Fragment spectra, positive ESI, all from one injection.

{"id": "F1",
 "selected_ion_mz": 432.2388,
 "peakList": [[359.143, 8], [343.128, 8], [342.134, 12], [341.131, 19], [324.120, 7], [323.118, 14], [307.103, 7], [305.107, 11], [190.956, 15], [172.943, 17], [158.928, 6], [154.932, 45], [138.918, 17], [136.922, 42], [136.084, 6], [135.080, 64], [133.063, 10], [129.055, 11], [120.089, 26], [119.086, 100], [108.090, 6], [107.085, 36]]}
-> Tentatively Dimethyldibenzylidene sorbitol, Cc1ccc(C2OC3COC(c4ccc(C)c(C)c4)OC3C(C(O)CO)O2)cc1C or a related isomer (C24H30O6, [M+NH4]+). Much of the strong signal is not assigned to this ion. RT 351 s.

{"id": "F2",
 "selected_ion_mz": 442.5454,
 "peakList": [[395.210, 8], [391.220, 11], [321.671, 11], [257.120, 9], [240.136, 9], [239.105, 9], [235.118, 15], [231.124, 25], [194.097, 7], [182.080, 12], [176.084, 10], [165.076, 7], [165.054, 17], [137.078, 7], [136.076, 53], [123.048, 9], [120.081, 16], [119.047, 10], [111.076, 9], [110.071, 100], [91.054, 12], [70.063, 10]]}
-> By mass alone: 136.076 C8H10NO+, 120.081 C8H10N+, 110.071 C5H8N3+, 91.054 C7H7+. Often a marker: 136.076 (tyrosine immonium), 120.081 (phenylalanine immonium), 110.071 (histidine immonium); isomers are possible. RT 288 s.

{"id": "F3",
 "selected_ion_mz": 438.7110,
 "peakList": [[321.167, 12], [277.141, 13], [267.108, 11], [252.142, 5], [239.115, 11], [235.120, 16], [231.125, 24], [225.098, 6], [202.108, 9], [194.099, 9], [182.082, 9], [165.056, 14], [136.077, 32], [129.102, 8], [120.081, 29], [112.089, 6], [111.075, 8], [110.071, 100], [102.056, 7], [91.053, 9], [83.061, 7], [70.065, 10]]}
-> By mass alone: 136.077 C8H10NO+, 120.081 C8H10N+, 110.071 C5H8N3+, 102.056 C4H8NO2+, 83.061 C4H7N2+, 70.065 C4H8N+. Often a marker: 136.077 (tyrosine immonium), 120.081 (phenylalanine immonium), 110.071 (histidine immonium); isomers are possible. RT 278 s.

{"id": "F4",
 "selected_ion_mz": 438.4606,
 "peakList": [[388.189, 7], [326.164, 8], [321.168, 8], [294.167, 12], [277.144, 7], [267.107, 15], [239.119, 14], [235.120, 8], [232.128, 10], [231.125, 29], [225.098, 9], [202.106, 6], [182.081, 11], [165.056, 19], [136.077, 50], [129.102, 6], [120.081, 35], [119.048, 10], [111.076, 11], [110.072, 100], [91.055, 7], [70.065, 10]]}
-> By mass alone: 136.077 C8H10NO+, 120.081 C8H10N+, 91.055 C7H7+, 70.065 C4H8N+. Often a marker: 136.077 (tyrosine immonium), 120.081 (phenylalanine immonium); isomers are possible. RT 279 s.

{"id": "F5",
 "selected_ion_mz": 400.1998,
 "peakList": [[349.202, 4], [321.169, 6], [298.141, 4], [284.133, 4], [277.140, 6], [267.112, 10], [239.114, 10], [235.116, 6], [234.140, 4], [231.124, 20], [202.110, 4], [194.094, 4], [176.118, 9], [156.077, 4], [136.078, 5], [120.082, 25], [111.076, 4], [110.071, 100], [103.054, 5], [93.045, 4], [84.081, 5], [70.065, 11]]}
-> By mass alone: 120.082 C8H10N+, 110.071 C5H8N3+, 103.054 C8H7+, 70.065 C4H8N+. Often a marker: 120.082 (phenylalanine immonium), 110.071 (histidine immonium); isomers are possible. RT 274 s.

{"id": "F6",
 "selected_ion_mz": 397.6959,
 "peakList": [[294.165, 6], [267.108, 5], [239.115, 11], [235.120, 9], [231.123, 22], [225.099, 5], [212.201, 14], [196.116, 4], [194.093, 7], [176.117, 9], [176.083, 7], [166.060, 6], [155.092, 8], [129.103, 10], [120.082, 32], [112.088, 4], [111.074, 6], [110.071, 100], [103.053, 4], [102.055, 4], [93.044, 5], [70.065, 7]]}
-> By mass alone: 155.092 C6H11N4O+, 129.103 C6H13N2O+, 120.082 C8H10N+, 110.071 C5H8N3+, 70.065 C4H8N+. Often a marker: 120.082 (phenylalanine immonium), 110.071 (histidine immonium); isomers are possible. RT 276 s.

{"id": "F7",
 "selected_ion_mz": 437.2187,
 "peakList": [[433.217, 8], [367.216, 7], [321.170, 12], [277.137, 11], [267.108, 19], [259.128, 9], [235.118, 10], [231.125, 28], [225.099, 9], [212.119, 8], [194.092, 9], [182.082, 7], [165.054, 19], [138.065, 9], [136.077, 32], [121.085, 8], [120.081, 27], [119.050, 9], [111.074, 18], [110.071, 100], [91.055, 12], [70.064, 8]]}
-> By mass alone: 120.081 C8H10N+, 110.071 C5H8N3+, 91.055 C7H7+. Often a marker: 120.081 (phenylalanine immonium), 110.071 (histidine immonium); isomers are possible. RT 292 s.

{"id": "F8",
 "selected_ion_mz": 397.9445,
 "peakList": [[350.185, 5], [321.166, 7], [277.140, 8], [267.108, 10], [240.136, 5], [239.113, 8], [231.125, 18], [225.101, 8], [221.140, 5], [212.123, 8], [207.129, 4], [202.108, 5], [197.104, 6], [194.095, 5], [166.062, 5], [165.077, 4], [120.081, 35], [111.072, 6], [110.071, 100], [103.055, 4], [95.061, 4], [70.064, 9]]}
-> By mass alone: 120.081 C8H10N+, 110.071 C5H8N3+. Often a marker: 120.081 (phenylalanine immonium), 110.071 (histidine immonium); isomers are possible. RT 275 s.

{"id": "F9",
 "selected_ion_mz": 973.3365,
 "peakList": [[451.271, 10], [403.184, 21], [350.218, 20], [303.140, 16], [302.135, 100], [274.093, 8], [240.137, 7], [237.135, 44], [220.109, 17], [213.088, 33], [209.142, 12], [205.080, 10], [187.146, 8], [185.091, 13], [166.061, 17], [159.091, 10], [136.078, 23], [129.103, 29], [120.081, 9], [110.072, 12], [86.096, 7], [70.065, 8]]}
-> By mass alone: 129.103 C6H13N2O+, 120.081 C8H10N+, 70.065 C4H8N+. RT 314 s.

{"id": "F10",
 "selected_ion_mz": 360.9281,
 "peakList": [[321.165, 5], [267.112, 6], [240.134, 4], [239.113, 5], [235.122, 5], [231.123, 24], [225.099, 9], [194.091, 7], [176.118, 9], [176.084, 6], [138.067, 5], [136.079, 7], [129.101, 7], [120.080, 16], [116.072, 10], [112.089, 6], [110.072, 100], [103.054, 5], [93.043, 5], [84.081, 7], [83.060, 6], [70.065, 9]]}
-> By mass alone: 120.080 C8H10N+, 103.054 C8H7+, 84.081 C5H10N+, 83.060 C4H7N2+, 70.065 C4H8N+. Often a marker: 120.080 (phenylalanine immonium); isomers are possible. RT 273 s.

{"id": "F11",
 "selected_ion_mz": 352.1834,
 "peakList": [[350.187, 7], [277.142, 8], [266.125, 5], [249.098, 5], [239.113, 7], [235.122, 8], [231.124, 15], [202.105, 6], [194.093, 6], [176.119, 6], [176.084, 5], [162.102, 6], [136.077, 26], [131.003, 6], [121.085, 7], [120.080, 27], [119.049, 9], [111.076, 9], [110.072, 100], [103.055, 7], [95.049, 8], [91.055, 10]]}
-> By mass alone: 136.077 C8H10NO+, 103.055 C8H7+, 95.049 C6H7O+, 91.055 C7H7+. Often a marker: 136.077 (tyrosine immonium); isomers are possible. RT 295 s.

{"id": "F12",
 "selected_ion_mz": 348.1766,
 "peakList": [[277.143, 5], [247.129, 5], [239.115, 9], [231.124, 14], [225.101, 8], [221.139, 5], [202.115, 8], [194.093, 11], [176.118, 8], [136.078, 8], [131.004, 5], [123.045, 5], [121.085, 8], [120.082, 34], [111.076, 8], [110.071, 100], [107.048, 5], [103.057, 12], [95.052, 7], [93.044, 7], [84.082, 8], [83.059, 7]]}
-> By mass alone: 110.071 C5H8N3+, 93.044 C5H5N2+. Often a marker: 110.071 (histidine immonium); isomers are possible. RT 286 s.

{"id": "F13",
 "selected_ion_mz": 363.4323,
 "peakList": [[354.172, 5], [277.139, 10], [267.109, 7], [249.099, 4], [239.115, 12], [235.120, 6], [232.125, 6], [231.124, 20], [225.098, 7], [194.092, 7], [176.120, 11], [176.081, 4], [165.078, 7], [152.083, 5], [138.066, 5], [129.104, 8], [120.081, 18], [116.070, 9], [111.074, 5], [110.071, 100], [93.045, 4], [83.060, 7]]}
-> By mass alone: 138.066 C6H8N3O+, 120.081 C8H10N+, 116.070 C5H10NO2+, 110.071 C5H8N3+, 83.060 C4H7N2+. Often a marker: 120.081 (phenylalanine immonium), 110.071 (histidine immonium); isomers are possible. RT 273 s.

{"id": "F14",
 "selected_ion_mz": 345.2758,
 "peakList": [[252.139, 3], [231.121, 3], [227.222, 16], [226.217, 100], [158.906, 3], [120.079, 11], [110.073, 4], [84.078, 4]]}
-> Tentatively CCCCCCCCCCCC(=O)NCCN(CCO)CC(=O)O or a related isomer (C18H36N2O4, [M+H]+). RT 312 s.
Possible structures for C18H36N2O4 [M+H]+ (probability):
  CCCCCCCCCCCC(=O)NCCN(CCO)CC(=O)O (63%)
  none of these (37%)
Peaks:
  226.217: C14H28NO+

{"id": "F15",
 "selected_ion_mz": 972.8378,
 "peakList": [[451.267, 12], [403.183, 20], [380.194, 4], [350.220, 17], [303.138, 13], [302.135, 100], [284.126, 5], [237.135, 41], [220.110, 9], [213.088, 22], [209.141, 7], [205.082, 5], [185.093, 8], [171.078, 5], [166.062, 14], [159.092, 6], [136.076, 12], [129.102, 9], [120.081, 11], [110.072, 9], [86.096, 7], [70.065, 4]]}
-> By mass alone: 120.081 C8H10N+, 86.096 C5H12N+. RT 310 s.

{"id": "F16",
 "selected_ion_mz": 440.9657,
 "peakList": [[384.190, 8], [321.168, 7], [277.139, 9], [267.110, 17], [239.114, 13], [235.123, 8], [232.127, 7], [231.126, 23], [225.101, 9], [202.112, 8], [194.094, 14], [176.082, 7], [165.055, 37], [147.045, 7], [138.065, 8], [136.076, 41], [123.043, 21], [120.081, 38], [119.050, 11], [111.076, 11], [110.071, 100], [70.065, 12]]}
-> By mass alone: 120.081 C8H10N+, 110.071 C5H8N3+, 70.065 C4H8N+. Often a marker: 120.081 (phenylalanine immonium), 110.071 (histidine immonium); isomers are possible. RT 280 s.

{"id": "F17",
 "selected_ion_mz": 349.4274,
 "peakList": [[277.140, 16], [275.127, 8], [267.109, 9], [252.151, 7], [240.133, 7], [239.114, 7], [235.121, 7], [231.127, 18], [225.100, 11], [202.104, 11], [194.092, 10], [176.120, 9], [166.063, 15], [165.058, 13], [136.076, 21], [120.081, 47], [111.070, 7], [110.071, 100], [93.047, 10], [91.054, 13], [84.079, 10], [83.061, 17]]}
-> By mass alone: 120.081 C8H10N+, 110.071 C5H8N3+, 91.054 C7H7+, 83.061 C4H7N2+. Often a marker: 120.081 (phenylalanine immonium), 110.071 (histidine immonium); isomers are possible. RT 291 s.

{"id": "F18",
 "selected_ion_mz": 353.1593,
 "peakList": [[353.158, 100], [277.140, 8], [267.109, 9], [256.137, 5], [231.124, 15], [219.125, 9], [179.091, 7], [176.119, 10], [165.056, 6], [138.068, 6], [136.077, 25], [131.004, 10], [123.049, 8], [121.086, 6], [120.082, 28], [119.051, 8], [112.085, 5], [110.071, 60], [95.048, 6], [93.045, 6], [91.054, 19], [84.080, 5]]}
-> By mass alone: 120.082 C8H10N+, 110.071 C5H8N3+, 93.045 C5H5N2+, 91.054 C7H7+, 84.080 C5H10N+. Often a marker: 120.082 (phenylalanine immonium), 110.071 (histidine immonium), 91.054 (benzyl or tropylium); isomers are possible. RT 313 s.

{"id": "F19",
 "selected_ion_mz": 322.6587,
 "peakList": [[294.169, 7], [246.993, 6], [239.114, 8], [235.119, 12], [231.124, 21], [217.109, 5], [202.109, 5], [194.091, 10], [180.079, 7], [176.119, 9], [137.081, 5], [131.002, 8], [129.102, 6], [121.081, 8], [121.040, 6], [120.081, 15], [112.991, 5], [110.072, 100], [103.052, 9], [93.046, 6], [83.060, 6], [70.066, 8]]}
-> By mass alone: 120.081 C8H10N+, 83.060 C4H7N2+. Often a marker: 120.081 (phenylalanine immonium); isomers are possible. RT 295 s.

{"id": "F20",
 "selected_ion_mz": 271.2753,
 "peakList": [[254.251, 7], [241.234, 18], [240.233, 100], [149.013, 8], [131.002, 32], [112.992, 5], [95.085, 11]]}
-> Tentatively N-[3-(methylamino)propyl]dodecanamide, CCCCCCCCCCCC(=O)NCCCNC or a related isomer (C16H34N2O, [M+H]+). This scan alone may not settle the call. RT 315 s.
Possible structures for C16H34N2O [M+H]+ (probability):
  N-[3-(methylamino)propyl]dodecanamide, CCCCCCCCCCCC(=O)NCCCNC (55%)
  none of these (45%)
Peaks:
  240.233: C15H30NO+ loss of CH5N
  95.085: C7H11+

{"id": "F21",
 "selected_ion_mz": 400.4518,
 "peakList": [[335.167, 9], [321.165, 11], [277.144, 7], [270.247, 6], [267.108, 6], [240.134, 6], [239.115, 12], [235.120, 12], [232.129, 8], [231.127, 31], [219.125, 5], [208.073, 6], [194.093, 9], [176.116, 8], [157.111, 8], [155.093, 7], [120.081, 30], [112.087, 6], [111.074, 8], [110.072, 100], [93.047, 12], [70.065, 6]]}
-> By mass alone: 120.081 C8H10N+, 112.087 C5H10N3+, 70.065 C4H8N+. Often a marker: 120.081 (phenylalanine immonium); isomers are possible. RT 307 s.

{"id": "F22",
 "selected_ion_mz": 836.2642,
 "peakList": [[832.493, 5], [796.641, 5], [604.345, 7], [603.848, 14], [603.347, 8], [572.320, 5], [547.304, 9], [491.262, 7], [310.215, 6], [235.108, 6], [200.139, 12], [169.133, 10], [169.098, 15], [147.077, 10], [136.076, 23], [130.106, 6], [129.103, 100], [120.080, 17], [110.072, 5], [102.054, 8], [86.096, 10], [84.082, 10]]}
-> By mass alone: 147.077 C5H11N2O3+, 129.103 C6H13N2O+, 120.080 C8H10N+, 86.096 C5H12N+. Often a marker: 120.080 (phenylalanine immonium); isomers are possible. RT 327 s.

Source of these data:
Sample origin: Homo sapiens
Mass spectrometer: maXis
Study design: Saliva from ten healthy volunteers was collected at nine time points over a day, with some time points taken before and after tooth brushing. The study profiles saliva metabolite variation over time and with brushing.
Sample metadata: method: Vials; extract: methanol; treatment: after tooth brushing; material: saliva; time: time point 8
Study: SEED - Saliva Metabolomics
Tags: SEED, Saliva
